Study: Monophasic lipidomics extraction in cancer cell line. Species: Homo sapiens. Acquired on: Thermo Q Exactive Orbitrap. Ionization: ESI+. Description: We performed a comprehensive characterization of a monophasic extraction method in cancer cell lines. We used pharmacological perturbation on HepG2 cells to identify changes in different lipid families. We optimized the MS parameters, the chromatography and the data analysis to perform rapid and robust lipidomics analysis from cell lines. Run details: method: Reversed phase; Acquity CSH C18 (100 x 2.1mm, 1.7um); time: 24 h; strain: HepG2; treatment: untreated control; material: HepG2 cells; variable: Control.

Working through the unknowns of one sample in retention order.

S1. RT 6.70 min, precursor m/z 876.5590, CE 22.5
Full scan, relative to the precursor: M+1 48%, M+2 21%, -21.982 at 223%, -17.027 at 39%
ion at 95.0856, 410 = C7H11+
ion at 102.1285, 250
ion at 110.9232, 218
ion at 145.8565, 228
ion at 149.9607, 226
ion at 157.8605, 238
ion at 177.1637, 350
ion at 243.2105, 284
ion at 339.2892, 3079 = C21H39O3+
ion at 340.3904, 311
ion at 599.5034, 10000 = C39H67O4+
Which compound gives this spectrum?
Ion formula probably C45H83NO13P+. A better scan would help confirm this. Estimated probability 0.70.

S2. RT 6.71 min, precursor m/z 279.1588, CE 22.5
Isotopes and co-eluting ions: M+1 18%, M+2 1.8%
ion at 57.0702, 347
ion at 149.0234, 10000 = C8H5O3+
ion at 205.0858, 348
Which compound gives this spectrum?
Likely formula C16H22O4 ([M+H]+, ion C16H23O4+). Estimated probability 0.72.
Structure candidates for C16H22O4 [M+H]+, most likely first: Dibutyl phthalate, CCCCOC(=O)c1ccccc1C(=O)OCCCC 44%; Diisobutyl phthalate, CC(C)COC(=O)c1ccccc1C(=O)OCC(C)C 8%; Butyl isobutyl phthalate, CCCCOC(=O)c1ccccc1C(=O)OCC(C)C 5%; Octyl hydrogen phthalate, CCCCCCCCOC(=O)c1ccccc1C(=O)O 4%; something else 39%

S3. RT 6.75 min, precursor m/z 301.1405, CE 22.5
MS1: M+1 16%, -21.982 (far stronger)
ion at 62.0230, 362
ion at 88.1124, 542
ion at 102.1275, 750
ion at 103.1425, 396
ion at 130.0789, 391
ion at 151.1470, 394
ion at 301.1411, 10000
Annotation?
Composition C16H22NaO4+; not identified further. This ion alone may not settle the call.

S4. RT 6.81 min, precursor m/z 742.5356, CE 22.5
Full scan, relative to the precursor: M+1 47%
ion at 86.0963, 250
ion at 184.0733, 10000 = C5H15NO4P+
Which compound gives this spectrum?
Ion formula probably C41H77NO8P+.

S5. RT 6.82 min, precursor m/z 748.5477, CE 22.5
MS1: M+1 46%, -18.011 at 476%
ion at 184.0734, 10000 = C5H15NO4P+
ion at 748.5461, 387 = C40H79NO9P+ (precursor)
Best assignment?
Likely formula C40H78NO9P ([M+H]+, ion C40H79NO9P+). Estimated probability 0.78.

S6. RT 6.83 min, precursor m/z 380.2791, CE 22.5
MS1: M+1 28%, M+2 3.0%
ion at 102.1277, 10000 = C6H16N+
ion at 195.1233, 234
Best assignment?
Ion formula probably C22H38NO4+. Estimated probability 0.64.
Structure candidates for C22H38NO4 [M]+, most likely first: CCC(C)(C)C(O)(C(=O)OCC[N+](CC)(CC)CC)c1ccc(OC)cc1 10%; something else 90%

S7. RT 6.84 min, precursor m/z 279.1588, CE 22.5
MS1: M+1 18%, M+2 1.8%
ion at 57.0702, 345
ion at 149.0234, 10000 = C8H5O3+
ion at 205.0859, 387
Best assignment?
Likely formula C16H22O4 ([M+H]+, ion C16H23O4+). Estimated probability 0.72.
Structure candidates for C16H22O4 [M+H]+, most likely first: Dibutyl phthalate, CCCCOC(=O)c1ccccc1C(=O)OCCCC 44%; Diisobutyl phthalate, CC(C)COC(=O)c1ccccc1C(=O)OCC(C)C 9%; Butyl isobutyl phthalate, CCCCOC(=O)c1ccccc1C(=O)OCC(C)C 6%; Octyl hydrogen phthalate, CCCCCCCCOC(=O)c1ccccc1C(=O)O 5%; something else 36%

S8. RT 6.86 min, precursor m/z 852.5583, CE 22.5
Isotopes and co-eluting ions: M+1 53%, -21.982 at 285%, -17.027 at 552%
ion at 63.9450, 323
ion at 184.0734, 1057 = C5H15NO4P+
ion at 437.2013, 226
ion at 575.5035, 10000 = C37H67O4+
ion at 575.5731, 203
ion at 576.5001, 251
ion at 754.5253, 235
ion at 765.4447, 3171
What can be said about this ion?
Likely formula C43H79O13P ([M+NH4]+, ion C43H83NO13P+). A better scan would help confirm this. Estimated probability 0.90.

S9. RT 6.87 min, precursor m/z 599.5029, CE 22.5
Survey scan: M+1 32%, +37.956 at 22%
ion at 57.0701, 981 = C4H9+
ion at 62.9375, 390
ion at 67.0543, 938 = C5H7+
ion at 69.0700, 1105 = C5H9+
ion at 71.0858, 2007 = C5H11+
ion at 81.0700, 1242 = C6H9+
ion at 83.0854, 936 = C6H11+
ion at 85.1011, 569 = C6H13+
ion at 93.0702, 741 = C7H9+
ion at 95.0855, 2947 = C7H11+
ion at 99.1219, 509
ion at 105.0700, 983 = C8H9+
ion at 109.1013, 1138 = C8H13+
ion at 112.0133, 521
ion at 119.0852, 818 = C9H11+
ion at 121.1010, 792 = C9H13+
ion at 174.0763, 518
ion at 215.1775, 550
ion at 239.2378, 770 = C16H31O+
ion at 313.2734, 10000 = C19H37O3+
ion at 341.1461, 613
ion at 405.9242, 511
ion at 435.9130, 578
ion at 599.5024, 8057 = C39H67O4+ (precursor)
Best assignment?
Ion formula probably C39H67O4+.

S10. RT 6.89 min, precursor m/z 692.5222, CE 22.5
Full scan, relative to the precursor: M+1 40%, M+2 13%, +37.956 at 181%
ion at 184.0733, 10000 = C5H15NO4P+
ion at 692.5228, 640 = C37H75NO8P+ (precursor)
Identity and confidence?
Probably PC 29:0, C37H74NO8P, as [M+H]+. Estimated probability 0.83.

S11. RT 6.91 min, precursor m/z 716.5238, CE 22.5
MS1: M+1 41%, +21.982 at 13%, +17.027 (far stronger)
ion at 184.0732, 10000 = C5H15NO4P+
ion at 196.0741, 727 = C6H15NO4P+
ion at 716.5184, 245 = C39H75NO8P+ (precursor)
Annotation?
Ion formula probably C39H75NO8P+. Likely class: Glycerophospholipids. Estimated probability 0.87.

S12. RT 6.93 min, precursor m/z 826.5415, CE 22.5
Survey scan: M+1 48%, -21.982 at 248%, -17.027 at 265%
ion at 61.0545, 335
ion at 107.9154, 320
ion at 184.0733, 1608 = C5H15NO4P+
ion at 533.5613, 337
ion at 549.4882, 10000 = C35H65O4+
What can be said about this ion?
Probably PI 32:1, C41H77O13P, as [M+NH4]+. Estimated probability 0.87.

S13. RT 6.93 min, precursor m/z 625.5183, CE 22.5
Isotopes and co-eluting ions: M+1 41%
ion at 66.9893, 706
ion at 67.0545, 1245 = C5H7+
ion at 69.0700, 820 = C5H9+
ion at 71.0860, 1039 = C5H11+
ion at 81.0699, 2698 = C6H9+
ion at 83.0856, 1024 = C6H11+
ion at 86.9674, 578
ion at 91.0544, 942 = C7H7+
ion at 93.0700, 768 = C7H9+
ion at 95.0857, 1055 = C7H11+
ion at 97.1014, 723 = C7H13+
ion at 107.0864, 566 = C8H11+
ion at 109.1014, 816 = C8H13+
ion at 119.0854, 1223 = C9H11+
ion at 121.1014, 823 = C9H13+
ion at 133.1009, 696 = C10H13+
ion at 203.1808, 714
ion at 231.1607, 621
ion at 248.0924, 743
ion at 265.2538, 939 = C18H33O+
ion at 334.6961, 654
ion at 339.2884, 7261 = C21H39O3+
ion at 445.0182, 715
ion at 459.5394, 645
ion at 502.3717, 680
ion at 540.5864, 636
ion at 625.5212, 10000 = C41H69O4+ (precursor)
Which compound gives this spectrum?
Likely formula C41H70O5 ([M+H-H2O]+, ion C41H69O4+). Estimated probability 0.71.

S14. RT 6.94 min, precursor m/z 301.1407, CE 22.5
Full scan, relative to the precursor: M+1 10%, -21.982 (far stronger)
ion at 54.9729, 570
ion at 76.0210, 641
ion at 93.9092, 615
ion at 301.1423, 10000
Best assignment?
Composition C16H22NaO4+; not identified further. This ion alone may not settle the call.

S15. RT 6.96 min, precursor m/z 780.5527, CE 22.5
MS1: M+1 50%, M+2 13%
ion at 184.0733, 10000 = C5H15NO4P+
ion at 780.5537, 497 = C44H79NO8P+ (precursor)
What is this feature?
Probably PC 36:5, C44H78NO8P, as [M+H]+. Estimated probability 0.88.

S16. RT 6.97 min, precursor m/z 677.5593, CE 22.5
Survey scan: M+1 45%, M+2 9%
ion at 184.0734, 10000 = C5H15NO4P+
Best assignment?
Probably SM 32:0;O2, C37H77N2O6P, as [M+H]+. Estimated probability 0.88.
